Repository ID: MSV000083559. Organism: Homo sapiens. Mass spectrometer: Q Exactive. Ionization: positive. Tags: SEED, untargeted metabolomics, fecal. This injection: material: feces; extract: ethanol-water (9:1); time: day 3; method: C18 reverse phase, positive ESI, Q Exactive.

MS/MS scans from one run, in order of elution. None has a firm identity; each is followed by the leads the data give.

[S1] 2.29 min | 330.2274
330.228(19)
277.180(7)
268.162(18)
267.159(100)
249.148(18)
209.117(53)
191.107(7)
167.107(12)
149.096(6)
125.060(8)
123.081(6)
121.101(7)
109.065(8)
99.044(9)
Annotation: Ion C17H32NO5+, likely [M+NH4]+ of C17H28O5; structure open.
Structure candidates for C17H28O5 [M+NH4]+, most likely first: Arteether, CCOC1OC2OC3(C)CCC4C(C)CCC(C1C)C24OO3: 0.23 | none of these: 0.77
Annotated peaks: 330.228 C17H32NO5+ precursor | 277.180 C17H25O3+ | 267.159 C15H23O4+ | 249.148 C15H21O3+ | 167.107 C10H15O2+ | 149.096 C10H13O+ | 125.060 C7H9O2+ | 123.081 C8H11O+ | 121.101 C9H13+ | 109.065 C7H9O+ | 99.044 C5H7O2+

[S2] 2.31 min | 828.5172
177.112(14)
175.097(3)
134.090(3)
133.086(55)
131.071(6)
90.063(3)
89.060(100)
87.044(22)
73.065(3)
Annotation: Likely OCCOCCOCCOCCOCCOCCOCCOCCOCCOCCOCCOCCOCCOCCOCCOCCOCCOCCO (C36H74O19, [M+NH4]+). Class: Organooxygen compounds.
Structure candidates for C36H74O19 [M+NH4]+, most likely first: OCCOCCOCCOCCOCCOCCOCCOCCOCCOCCOCCOCCOCCOCCOCCOCCOCCOCCO: 0.70 | none of these: 0.30
Annotated peaks: 177.112 C8H17O4+ | 133.086 C6H13O3+ | 131.071 C6H11O3+ | 89.060 C4H9O2+ | 87.044 C4H7O2+

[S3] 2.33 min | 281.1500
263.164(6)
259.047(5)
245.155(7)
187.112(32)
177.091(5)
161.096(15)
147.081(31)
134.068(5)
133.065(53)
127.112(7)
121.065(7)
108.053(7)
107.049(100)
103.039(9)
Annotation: Candidate ion formulas, none certain: C14H21N2O4+, score 0.47. Small ions: 103.039 C4H7O3+.

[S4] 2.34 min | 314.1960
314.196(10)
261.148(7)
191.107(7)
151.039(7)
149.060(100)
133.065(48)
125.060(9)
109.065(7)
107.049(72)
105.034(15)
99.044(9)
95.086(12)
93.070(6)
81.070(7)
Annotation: Ion C16H28NO5+, likely [M+NH4]+ of C16H24O5; structure open.
Annotated peaks: 314.196 C16H28NO5+ precursor | 261.148 C16H21O3+ | 151.039 C8H7O3+ | 149.060 C9H9O2+ | 133.065 C9H9O+ | 125.060 C7H9O2+ | 109.065 C7H9O+ | 107.049 C7H7O+ | 105.034 C7H5O+ | 99.044 C5H7O2+ | 95.086 C7H11+ | 93.070 C7H9+ | 81.070 C6H9+

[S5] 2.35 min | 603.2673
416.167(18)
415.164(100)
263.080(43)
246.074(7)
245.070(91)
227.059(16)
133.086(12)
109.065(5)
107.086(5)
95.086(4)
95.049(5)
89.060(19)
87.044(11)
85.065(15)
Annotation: Small ions: 107.086 C8H11+, 89.060 C4H9O2+, 87.044 C4H7O2+, 85.065 C5H9O+. Possible markers: 89.060 (polyethylene glycol unit).

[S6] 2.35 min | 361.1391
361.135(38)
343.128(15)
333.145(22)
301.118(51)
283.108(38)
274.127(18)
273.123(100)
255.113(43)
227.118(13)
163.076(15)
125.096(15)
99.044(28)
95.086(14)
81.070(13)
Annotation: Ion C18H21N2O6+, likely [M+H]+ of C18H20N2O6; structure open. This scan alone may not settle the call.
Annotated peaks: 343.128 C18H19N2O5+ | 333.145 C17H21N2O5+ | 301.118 C16H17N2O4+ | 283.108 C16H15N2O3+ | 273.123 C15H17N2O3+ | 255.113 C15H15N2O2+ | 227.118 C14H15N2O+ | 163.076 C10H11O2+ | 125.096 C8H13O+ | 99.044 C5H7O2+ | 95.086 C7H11+ | 81.070 C6H9+

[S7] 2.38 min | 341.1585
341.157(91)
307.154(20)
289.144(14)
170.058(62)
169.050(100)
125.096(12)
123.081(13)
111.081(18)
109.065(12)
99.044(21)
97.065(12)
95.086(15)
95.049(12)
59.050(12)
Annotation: Tentative composition C15H26NaO7+. Another ion of the same compound would help confirm this.
Annotated peaks: 341.157 C15H26NaO7+ precursor | 170.058 C8H10O4+• | 169.050 C8H9O4+ | 125.096 C8H13O+ | 123.081 C8H11O+ | 111.081 C7H11O+ | 109.065 C7H9O+ | 99.044 C5H7O2+ | 97.065 C6H9O+ | 95.086 C7H11+ | 95.049 C6H7O+ | 59.050 C3H7O+

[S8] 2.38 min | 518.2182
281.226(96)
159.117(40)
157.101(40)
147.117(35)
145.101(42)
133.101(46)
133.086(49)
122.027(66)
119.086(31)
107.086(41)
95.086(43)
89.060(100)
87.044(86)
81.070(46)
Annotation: Candidate ion formulas, none certain: C30H32NO7+, score 0.48. Small ions: 159.117 C12H15+, 157.101 C12H13+, 147.117 C11H15+, 145.101 C11H13+, 133.101 C10H13+, 119.086 C9H11+, 107.086 C8H11+, 95.086 C7H11+, 89.060 C4H9O2+, 87.044 C4H7O2+, 81.070 C6H9+. Possible markers: 89.060 (polyethylene glycol unit).

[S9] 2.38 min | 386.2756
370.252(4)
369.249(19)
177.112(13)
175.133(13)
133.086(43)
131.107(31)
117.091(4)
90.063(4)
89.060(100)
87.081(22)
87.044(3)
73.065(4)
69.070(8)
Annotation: [M+NH4]+ of C17H36O8; best candidate, uncertain: CCCOCCOCCOCCOCCOCCOCCOCCO.
Structure candidates for C17H36O8 [M+NH4]+, most likely first: CCCOCCOCCOCCOCCOCCOCCOCCO: 0.63 | CC(C)OCCOCCOCCOCCOCCOCCOCCO: 0.06 | none of these: 0.31
Annotated peaks: 369.249 C17H37O8+ | 177.112 C8H17O4+ | 175.133 C9H19O3+ | 133.086 C6H13O3+ | 131.107 C7H15O2+ | 89.060 C4H9O2+ | 87.081 C5H11O+ | 73.065 C4H9O+ | 69.070 C5H9+

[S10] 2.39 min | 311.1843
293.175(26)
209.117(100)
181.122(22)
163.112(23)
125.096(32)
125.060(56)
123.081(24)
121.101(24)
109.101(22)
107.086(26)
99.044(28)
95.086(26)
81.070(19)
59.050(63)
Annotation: Ion C17H27O5+, likely [M+H]+ of C17H26O5; structure open. This scan alone may not settle the call.
Annotated peaks: 293.175 C17H25O4+ | 209.117 C12H17O3+ | 181.122 C11H17O2+ | 163.112 C11H15O+ | 125.096 C8H13O+ | 125.060 C7H9O2+ | 123.081 C8H11O+ | 121.101 C9H13+ | 109.101 C8H13+ | 107.086 C8H11+ | 99.044 C5H7O2+ | 95.086 C7H11+ | 81.070 C6H9+ | 59.050 C3H7O+

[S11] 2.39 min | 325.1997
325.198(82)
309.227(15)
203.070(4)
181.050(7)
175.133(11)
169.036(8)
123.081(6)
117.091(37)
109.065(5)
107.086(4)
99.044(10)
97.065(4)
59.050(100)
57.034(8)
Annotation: Candidate ion formulas, none certain: C18H29O5+, score 0.76. Under C18H29O5+: main product ions: 181.050 C9H9O4+, 175.133 C9H19O3+, 123.081 C8H11O+, 117.091 C6H13O2+, 109.065 C7H9O+, 107.086 C8H11+, 99.044 C5H7O2+, 97.065 C6H9O+, 59.050 C3H7O+, 57.034 C3H5O+.

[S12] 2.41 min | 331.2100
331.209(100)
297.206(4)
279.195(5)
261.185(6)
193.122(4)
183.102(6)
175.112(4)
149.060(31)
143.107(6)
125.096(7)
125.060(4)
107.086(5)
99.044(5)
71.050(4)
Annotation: Ion C15H32NaO6+, likely [M+Na]+ of C15H32O6; structure open. Another ion of the same compound would help confirm this.
Annotated peaks: 331.209 C15H32NaO6+ precursor | 193.122 C12H17O2+ | 175.112 C12H15O+ | 143.107 C8H15O2+ | 125.096 C8H13O+ | 125.060 C7H9O2+ | 107.086 C8H11+ | 99.044 C5H7O2+ | 71.050 C4H7O+

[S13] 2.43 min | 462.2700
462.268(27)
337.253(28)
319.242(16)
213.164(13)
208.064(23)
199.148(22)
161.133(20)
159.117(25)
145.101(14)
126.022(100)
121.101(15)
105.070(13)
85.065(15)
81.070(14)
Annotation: Tentative composition C26H40NO4S+.
Annotated peaks: 462.268 C26H40NO4S+ precursor | 337.253 C24H33O+ | 319.242 C24H31+ | 213.164 C16H21+ | 208.064 C7H14NO4S+ | 199.148 C15H19+ | 161.133 C12H17+ | 159.117 C12H15+ | 145.101 C11H13+ | 126.022 C2H8NO3S+ | 121.101 C9H13+ | 105.070 C8H9+ | 85.065 C5H9O+ | 81.070 C6H9+

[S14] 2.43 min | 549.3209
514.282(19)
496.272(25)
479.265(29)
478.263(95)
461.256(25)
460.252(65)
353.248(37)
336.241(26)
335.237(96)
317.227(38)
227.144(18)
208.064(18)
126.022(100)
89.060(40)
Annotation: Ion C26H49N2O8S+, likely [M+NH4]+ of C26H45NO8S; structure open. Class: Steroids and steroid derivatives. This scan alone may not settle the call.
Annotated peaks: 514.282 C26H44NO7S+ | 496.272 C26H42NO6S+ | 478.263 C26H40NO5S+ | 460.252 C26H38NO4S+ | 317.227 C16H33N2O2S+ | 227.144 C16H19O+ | 208.064 C7H14NO4S+ | 126.022 C2H8NO3S+ | 89.060 C4H9O2+

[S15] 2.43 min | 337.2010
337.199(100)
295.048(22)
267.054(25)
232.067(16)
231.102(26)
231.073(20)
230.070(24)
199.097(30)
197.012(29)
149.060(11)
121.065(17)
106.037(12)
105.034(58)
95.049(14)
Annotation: Small ions: 95.049 C6H7O+.

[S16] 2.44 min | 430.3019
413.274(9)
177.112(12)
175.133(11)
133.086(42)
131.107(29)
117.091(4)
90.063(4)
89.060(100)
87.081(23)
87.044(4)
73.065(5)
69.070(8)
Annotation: [M+NH4]+ of C19H40O9; best candidate, uncertain: CCCOCCOCCOCCOCCOCCOCCOCCOCCO.
Structure candidates for C19H40O9 [M+NH4]+, most likely first: CCCOCCOCCOCCOCCOCCOCCOCCOCCO: 0.55 | CC(C)OCCOCCOCCOCCOCCOCCOCCOCCO: 0.07 | none of these: 0.38
Annotated peaks: 413.274 C19H41O9+ | 177.112 C8H17O4+ | 175.133 C9H19O3+ | 133.086 C6H13O3+ | 131.107 C7H15O2+ | 117.091 C6H13O2+ | 89.060 C4H9O2+ | 87.081 C5H11O+ | 73.065 C4H9O+ | 69.070 C5H9+

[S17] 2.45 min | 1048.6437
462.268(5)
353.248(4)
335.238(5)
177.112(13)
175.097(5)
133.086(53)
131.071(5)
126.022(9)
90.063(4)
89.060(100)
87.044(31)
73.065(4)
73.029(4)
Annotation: [M+NH4]+ of C46H94O24; best candidate, uncertain: OCCOCCOCCOCCOCCOCCOCCOCCOCCOCCOCCOCCOCCOCCOCCOCCOCCOCCOCCOCCOCCOCCOCCO.
Structure candidates for C46H94O24 [M+NH4]+, most likely first: OCCOCCOCCOCCOCCOCCOCCOCCOCCOCCOCCOCCOCCOCCOCCOCCOCCOCCOCCOCCOCCOCCOCCO: 0.65 | none of these: 0.35
Annotated peaks: 462.268 C22H40NO9+ | 335.238 C24H31O+ | 177.112 C8H17O4+ | 175.097 C8H15O4+ | 133.086 C6H13O3+ | 131.071 C6H11O3+ | 89.060 C4H9O2+ | 87.044 C4H7O2+

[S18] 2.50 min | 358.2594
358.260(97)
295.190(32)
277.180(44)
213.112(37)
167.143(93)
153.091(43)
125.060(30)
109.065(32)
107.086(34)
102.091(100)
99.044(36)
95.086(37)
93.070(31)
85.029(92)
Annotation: Tentative composition C19H36NO5+.
Annotated peaks: 358.260 C19H36NO5+ precursor | 295.190 C17H27O4+ | 277.180 C17H25O3+ | 213.112 C11H17O4+ | 167.143 C11H19O+ | 153.091 C9H13O2+ | 125.060 C7H9O2+ | 109.065 C7H9O+ | 107.086 C8H11+ | 102.091 C5H12NO+ | 99.044 C5H7O2+ | 95.086 C7H11+ | 93.070 C7H9+ | 85.029 C4H5O2+

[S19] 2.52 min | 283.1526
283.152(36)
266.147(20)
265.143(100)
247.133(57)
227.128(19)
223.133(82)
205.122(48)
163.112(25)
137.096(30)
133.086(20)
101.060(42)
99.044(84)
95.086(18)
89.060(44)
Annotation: Ion C15H23O5+, likely [M+H]+ of C15H22O5; structure open.
Structure candidates for C15H22O5 [M+H]+, most likely first: artemisinin, CC1CCC2C(C)C(=O)OC3OC4(C)CCC1C32OO4: 0.14 | CC1CCC2CC(=O)OC3(C)OC4(C)CCC1C23OO4: 0.07 | CC1COC2OC3(C)CCC4C(C)C(=O)CC1C24OO3: 0.04 | none of these: 0.75
Annotated peaks: 283.152 C15H23O5+ precursor | 265.143 C15H21O4+ | 247.133 C15H19O3+ | 227.128 C12H19O4+ | 223.133 C13H19O3+ | 205.122 C13H17O2+ | 163.112 C11H15O+ | 137.096 C9H13O+ | 133.086 C6H13O3+ | 101.060 C5H9O2+ | 99.044 C5H7O2+ | 95.086 C7H11+ | 89.060 C4H9O2+

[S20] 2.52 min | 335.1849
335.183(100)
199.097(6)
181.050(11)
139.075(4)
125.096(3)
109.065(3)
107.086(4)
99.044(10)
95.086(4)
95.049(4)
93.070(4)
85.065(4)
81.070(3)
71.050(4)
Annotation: Ion C17H28NaO5+, likely [M+Na]+ of C17H28O5; structure open. This scan alone may not settle the call.
Annotated peaks: 335.183 C17H28NaO5+ precursor | 199.097 C10H15O4+ | 181.050 C9H9O4+ | 139.075 C8H11O2+ | 125.096 C8H13O+ | 109.065 C7H9O+ | 107.086 C8H11+ | 99.044 C5H7O2+ | 95.086 C7H11+ | 95.049 C6H7O+ | 93.070 C7H9+ | 85.065 C5H9O+ | 81.070 C6H9+ | 71.050 C4H7O+

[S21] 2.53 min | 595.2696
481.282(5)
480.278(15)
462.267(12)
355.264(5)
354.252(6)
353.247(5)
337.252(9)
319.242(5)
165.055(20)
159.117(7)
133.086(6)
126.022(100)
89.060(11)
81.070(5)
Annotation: Tentative composition C26H47N2O9S2+. Another ion of the same compound would help confirm this.
Annotated peaks: 355.264 C24H35O2+ | 165.055 C9H9O3+ | 159.117 C12H15+ | 133.086 C6H13O3+ | 126.022 C2H8NO3S+ | 89.060 C4H9O2+ | 81.070 C6H9+

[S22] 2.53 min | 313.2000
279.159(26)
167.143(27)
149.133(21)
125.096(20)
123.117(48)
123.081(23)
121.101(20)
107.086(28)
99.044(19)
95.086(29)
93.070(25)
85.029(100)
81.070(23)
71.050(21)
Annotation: Tentative composition C17H29O5+. This scan alone may not settle the call.
Annotated peaks: 279.159 C16H23O4+ | 167.143 C11H19O+ | 149.133 C11H17+ | 125.096 C8H13O+ | 123.117 C9H15+ | 123.081 C8H11O+ | 121.101 C9H13+ | 107.086 C8H11+ | 99.044 C5H7O2+ | 95.086 C7H11+ | 93.070 C7H9+ | 85.029 C4H5O2+ | 81.070 C6H9+ | 71.050 C4H7O+

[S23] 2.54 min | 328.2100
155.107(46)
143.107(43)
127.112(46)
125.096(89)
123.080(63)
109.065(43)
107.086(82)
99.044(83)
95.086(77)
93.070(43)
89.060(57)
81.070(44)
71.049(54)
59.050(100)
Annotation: Tentative composition C17H30NO5+. This scan alone may not settle the call.
Annotated peaks: 155.107 C9H15O2+ | 143.107 C8H15O2+ | 127.112 C8H15O+ | 125.096 C8H13O+ | 123.080 C8H11O+ | 109.065 C7H9O+ | 107.086 C8H11+ | 99.044 C5H7O2+ | 95.086 C7H11+ | 93.070 C7H9+ | 81.070 C6H9+ | 71.049 C4H7O+ | 59.050 C3H7O+

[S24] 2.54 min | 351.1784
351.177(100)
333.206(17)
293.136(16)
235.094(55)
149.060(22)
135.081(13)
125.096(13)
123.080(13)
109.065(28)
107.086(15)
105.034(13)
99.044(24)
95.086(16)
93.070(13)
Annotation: Ion C17H28NaO6+, likely [M+Na]+ of C17H28O6; structure open. This scan alone may not settle the call.
Annotated peaks: 351.177 C17H28NaO6+ precursor | 293.136 C14H22NaO5+ | 235.094 C11H16NaO4+ | 149.060 C9H9O2+ | 135.081 C9H11O+ | 125.096 C8H13O+ | 123.080 C8H11O+ | 109.065 C7H9O+ | 107.086 C8H11+ | 105.034 C7H5O+ | 99.044 C5H7O2+ | 95.086 C7H11+ | 93.070 C7H9+

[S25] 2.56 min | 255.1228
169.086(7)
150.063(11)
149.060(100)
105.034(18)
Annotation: Likely 2-[2-(2-hydroxyethoxy)ethoxy]ethyl benzoate, O=C(OCCOCCOCCO)c1ccccc1 (C13H18O5, [M+H]+). Class: Benzene and substituted derivatives.
Structure candidates for C13H18O5 [M+H]+, most likely first: 2-[2-(2-hydroxyethoxy)ethoxy]ethyl benzoate, O=C(OCCOCCOCCO)c1ccccc1: 0.79 | none of these: 0.21
Annotated peaks: 169.086 C9H13O3+ | 149.060 C9H9O2+ | 105.034 C7H5O+ benzoyl

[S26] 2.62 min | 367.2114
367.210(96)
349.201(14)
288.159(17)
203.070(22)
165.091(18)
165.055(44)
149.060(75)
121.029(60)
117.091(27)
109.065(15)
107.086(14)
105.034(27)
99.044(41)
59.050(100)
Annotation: Ion C20H31O6+, likely [M+H]+ of C20H30O6; structure open.
Annotated peaks: 367.210 C20H31O6+ precursor | 349.201 C20H29O5+ | 165.091 C10H13O2+ | 165.055 C9H9O3+ | 149.060 C9H9O2+ | 121.029 C7H5O2+ | 117.091 C6H13O2+ | 109.065 C7H9O+ | 107.086 C8H11+ | 105.034 C7H5O+ | 99.044 C5H7O2+ | 59.050 C3H7O+

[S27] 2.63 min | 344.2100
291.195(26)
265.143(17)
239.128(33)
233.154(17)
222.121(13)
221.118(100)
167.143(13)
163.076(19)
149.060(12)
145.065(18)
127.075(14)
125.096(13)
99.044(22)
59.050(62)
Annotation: Small ions: 59.050 C3H7O+.

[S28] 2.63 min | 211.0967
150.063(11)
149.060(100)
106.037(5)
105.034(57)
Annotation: [M+H]+ of C11H14O4; a weak lead is 2-(2-Hydroxyethoxy)ethyl benzoate, O=C(OCCOCCO)c1ccccc1 or something close to it. Class: Benzene and substituted derivatives.
Structure candidates for C11H14O4 [M+H]+, most likely first: 2-(2-Hydroxyethoxy)ethyl benzoate, O=C(OCCOCCO)c1ccccc1: 0.44 | none of these: 0.56
Annotated peaks: 149.060 C9H9O2+ | 105.034 C7H5O+

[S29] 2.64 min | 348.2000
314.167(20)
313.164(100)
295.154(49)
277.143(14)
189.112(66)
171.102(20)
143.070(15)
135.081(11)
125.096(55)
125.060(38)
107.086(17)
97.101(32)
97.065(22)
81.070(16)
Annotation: Tentative composition C16H30NO7+.
Annotated peaks: 313.164 C16H25O6+ | 295.154 C16H23O5+ | 277.143 C16H21O4+ | 189.112 C9H17O4+ | 171.102 C9H15O3+ | 143.070 C7H11O3+ | 135.081 C9H11O+ | 125.096 C8H13O+ | 125.060 C7H9O2+ | 107.086 C8H11+ | 97.101 C7H13+ | 97.065 C6H9O+ | 81.070 C6H9+
